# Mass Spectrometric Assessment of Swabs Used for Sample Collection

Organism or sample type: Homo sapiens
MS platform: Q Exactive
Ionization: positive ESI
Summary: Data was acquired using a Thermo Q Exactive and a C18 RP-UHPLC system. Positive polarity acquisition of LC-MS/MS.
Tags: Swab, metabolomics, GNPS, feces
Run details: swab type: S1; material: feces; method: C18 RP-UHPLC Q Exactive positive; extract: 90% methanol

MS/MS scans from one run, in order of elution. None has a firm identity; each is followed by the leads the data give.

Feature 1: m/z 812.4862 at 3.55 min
peak 73.0287 / 63 (C3H5O2+)
peak 79.0545 / 24 (C6H7+)
peak 81.0337 / 36 (C5H5O+)
peak 81.0701 / 14 (C6H9+)
peak 83.0493 / 22 (C5H7O+)
peak 87.0442 / 24 (C4H7O2+)
peak 89.0598 / 100 (C4H9O2+)
peak 91.0543 / 14 (C7H7+)
peak 93.0700 / 13 (C7H9+)
peak 95.0492 / 18 (C6H7O+)
peak 95.0855 / 10 (C7H11+)
peak 97.0649 / 9 (C6H9O+)
peak 105.0700 / 15 (C8H9+)
peak 107.0492 / 10 (C7H7O+)
peak 117.0699 / 9 (C9H9+)
peak 131.0856 / 16 (C10H11+)
peak 133.0860 / 48
peak 177.1123 / 10
ID: Tentative composition C35H74NO19+. This scan alone may not settle the call. Confidence 0.73.
Candidates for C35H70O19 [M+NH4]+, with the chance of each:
  O=COCCOCCOCCOCCOCCOCCOCCOCCOCCOCCOCCOCCOCCOCCOCCOCCOCCO (in silico) 8%
  COC(=O)COCCOCCOCCOCCOCCOCCOCCOCCOCCOCCOCCOCCOCCOCCOCCOCCO 6%
  O=C(O)CCOCCOCCOCCOCCOCCOCCOCCOCCOCCOCCOCCOCCOCCOCCOCCOCCO 5%
  not listed 81%

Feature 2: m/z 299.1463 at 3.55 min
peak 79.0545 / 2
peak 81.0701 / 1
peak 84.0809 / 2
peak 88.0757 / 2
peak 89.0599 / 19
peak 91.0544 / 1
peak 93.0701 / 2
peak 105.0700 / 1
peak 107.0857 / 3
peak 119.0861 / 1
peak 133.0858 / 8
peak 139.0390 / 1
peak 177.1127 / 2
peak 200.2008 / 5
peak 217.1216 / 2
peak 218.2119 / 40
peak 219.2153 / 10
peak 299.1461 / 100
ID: Fragments with one fitting formula: 107.0857 C8H11+, 93.0701 C7H9+, 89.0599 C4H9O2+, 88.0757 C4H10NO+. Possible markers: 89.0599 (polyethylene glycol unit).

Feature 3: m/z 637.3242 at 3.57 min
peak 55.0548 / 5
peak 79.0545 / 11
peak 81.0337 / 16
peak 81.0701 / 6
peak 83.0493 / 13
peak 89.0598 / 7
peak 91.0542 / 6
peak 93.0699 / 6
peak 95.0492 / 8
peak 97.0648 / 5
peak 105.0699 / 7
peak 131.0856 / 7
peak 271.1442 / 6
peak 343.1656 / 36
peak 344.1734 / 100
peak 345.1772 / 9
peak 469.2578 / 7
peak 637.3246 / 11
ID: Fragments with one fitting formula: 131.0856 C10H11+, 105.0699 C8H9+, 95.0492 C6H7O+, 93.0699 C7H9+, 91.0542 C7H7+, 89.0598 C4H9O2+, 83.0493 C5H7O+, 81.0701 C6H9+, 81.0337 C5H5O+, 79.0545 C6H7+.

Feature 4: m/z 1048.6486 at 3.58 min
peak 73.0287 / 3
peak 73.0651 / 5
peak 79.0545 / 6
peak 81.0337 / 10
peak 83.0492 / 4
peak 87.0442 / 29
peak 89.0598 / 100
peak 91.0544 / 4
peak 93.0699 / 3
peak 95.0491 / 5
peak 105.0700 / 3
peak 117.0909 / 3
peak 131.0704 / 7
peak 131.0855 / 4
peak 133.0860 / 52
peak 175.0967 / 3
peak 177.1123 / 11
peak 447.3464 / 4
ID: Fragments with one fitting formula: 131.0704 C6H11O3+, 89.0598 C4H9O2+, 87.0442 C4H7O2+, 81.0337 C5H5O+, 79.0545 C6H7+. Possible markers: 89.0598 (polyethylene glycol unit).

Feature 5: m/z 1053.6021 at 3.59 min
peak 67.0546 / 22 (C5H7+)
peak 79.0545 / 61 (C6H7+)
peak 81.0337 / 100 (C5H5O+)
peak 81.0701 / 28 (C6H9+)
peak 83.0494 / 49 (C5H7O+)
peak 91.0544 / 33 (C7H7+)
peak 93.0701 / 35 (C7H9+)
peak 95.0491 / 43 (C6H7O+)
peak 95.0857 / 20 (C7H11+)
peak 97.0649 / 22 (C6H9O+)
peak 105.0699 / 42 (C8H9+)
peak 107.0492 / 25 (C7H7O+)
peak 107.0859 / 19 (C8H11+)
peak 117.0698 / 24 (C9H9+)
peak 119.0857 / 24 (C9H11+)
peak 123.0806 / 27 (C8H11O+)
peak 131.0856 / 45 (C10H11+)
peak 135.0804 / 19 (C9H11O+)
ID: Tentatively O=C(CCCCCCC(=O)OCCOCCOCCOCCO)OCCOCCOCCOCCO (C24H46O12, [2M+H]+). Another ion of the same compound would help confirm this. Confidence 0.61.

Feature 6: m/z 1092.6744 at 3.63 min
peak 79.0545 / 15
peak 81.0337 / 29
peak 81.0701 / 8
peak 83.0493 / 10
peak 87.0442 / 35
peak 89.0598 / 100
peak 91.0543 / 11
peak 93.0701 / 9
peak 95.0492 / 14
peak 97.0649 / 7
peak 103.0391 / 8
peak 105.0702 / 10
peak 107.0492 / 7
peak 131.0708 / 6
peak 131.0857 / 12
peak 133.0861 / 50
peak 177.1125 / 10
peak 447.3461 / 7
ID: Fragments with one fitting formula: 131.0857 C10H11+, 131.0708 C6H11O3+, 107.0492 C7H7O+, 105.0702 C8H9+, 103.0391 C4H7O3+, 97.0649 C6H9O+, 95.0492 C6H7O+, 93.0701 C7H9+, 91.0543 C7H7+, 89.0598 C4H9O2+, 87.0442 C4H7O2+, 83.0493 C5H7O+, 81.0701 C6H9+, 81.0337 C5H5O+, 79.0545 C6H7+. Possible markers: 89.0598 (polyethylene glycol unit).

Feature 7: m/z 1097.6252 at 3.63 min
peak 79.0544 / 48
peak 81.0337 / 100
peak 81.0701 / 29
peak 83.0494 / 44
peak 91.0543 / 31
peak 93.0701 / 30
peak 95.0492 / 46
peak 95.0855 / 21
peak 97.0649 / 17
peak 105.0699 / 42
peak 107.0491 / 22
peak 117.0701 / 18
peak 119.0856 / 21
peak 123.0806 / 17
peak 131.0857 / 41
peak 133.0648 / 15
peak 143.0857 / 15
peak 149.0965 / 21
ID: Fragments with one fitting formula: 149.0965 C10H13O+, 143.0857 C11H11+, 131.0857 C10H11+, 123.0806 C8H11O+, 119.0856 C9H11+, 117.0701 C9H9+, 107.0491 C7H7O+, 105.0699 C8H9+, 97.0649 C6H9O+, 95.0855 C7H11+, 95.0492 C6H7O+, 93.0701 C7H9+, 91.0543 C7H7+, 83.0494 C5H7O+, 81.0701 C6H9+, 81.0337 C5H5O+, 79.0544 C6H7+. Possible markers: 91.0543 (benzyl or tropylium).

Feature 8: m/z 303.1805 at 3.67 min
peak 55.0548 / 7 (C4H7+)
peak 67.0546 / 8 (C5H7+)
peak 73.0288 / 6 (C3H5O2+)
peak 79.0545 / 6 (C6H7+)
peak 81.0701 / 4 (C6H9+)
peak 83.0857 / 8 (C6H11+)
peak 89.0598 / 7 (C4H9O2+)
peak 97.1013 / 16 (C7H13+)
peak 99.0441 / 29 (C5H7O2+)
peak 107.0856 / 8 (C8H11+)
peak 125.0962 / 16 (C8H13O+)
peak 135.0806 / 4 (C9H11O+)
peak 150.0915 / 8
peak 178.0863 / 5
peak 197.1174 / 22 (C11H17O3+)
peak 215.1281 / 100 (C11H19O4+ loss of C4H8O2)
peak 259.1541 / 20 (C13H23O5+ loss of C2H4O)
peak 303.1792 / 30 (C15H27O6+ (precursor))
ID: Ion C15H27O6+, likely [M+H]+ of C15H26O6; structure open. Confidence 0.89.
Candidates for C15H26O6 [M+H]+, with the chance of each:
  O=C1CCCCCCCC(=O)OCCOCCOCCO1 (in silico) 17%
  not listed 83%
